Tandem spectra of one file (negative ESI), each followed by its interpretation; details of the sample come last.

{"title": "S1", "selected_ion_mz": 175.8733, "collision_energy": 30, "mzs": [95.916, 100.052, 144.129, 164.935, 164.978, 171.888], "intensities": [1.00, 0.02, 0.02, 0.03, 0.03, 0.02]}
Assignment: Reads as inorganic or metal-containing ion. Confidence 0.65. Elutes at 14.9 min.

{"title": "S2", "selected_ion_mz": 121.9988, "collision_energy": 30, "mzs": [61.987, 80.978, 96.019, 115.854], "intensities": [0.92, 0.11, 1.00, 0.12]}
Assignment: Reads as inorganic or metal-containing ion. Confidence 0.65. Elutes at 15.1 min.

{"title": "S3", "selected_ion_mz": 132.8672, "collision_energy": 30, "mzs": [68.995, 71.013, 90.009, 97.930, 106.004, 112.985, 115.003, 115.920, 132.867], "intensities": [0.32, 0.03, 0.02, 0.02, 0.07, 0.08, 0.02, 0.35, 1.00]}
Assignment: Unknown. Elutes at 15.4 min.

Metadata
Organism or sample type: Homo sapiens
Acquired on: Thermo Q Exactive Orbitrap
Strain: T24 bladder cancer cell line
Material: cultured cells
Treatment: normoxia (control)
Method: negative mode, reversed phase
Time: 24 h
Sample: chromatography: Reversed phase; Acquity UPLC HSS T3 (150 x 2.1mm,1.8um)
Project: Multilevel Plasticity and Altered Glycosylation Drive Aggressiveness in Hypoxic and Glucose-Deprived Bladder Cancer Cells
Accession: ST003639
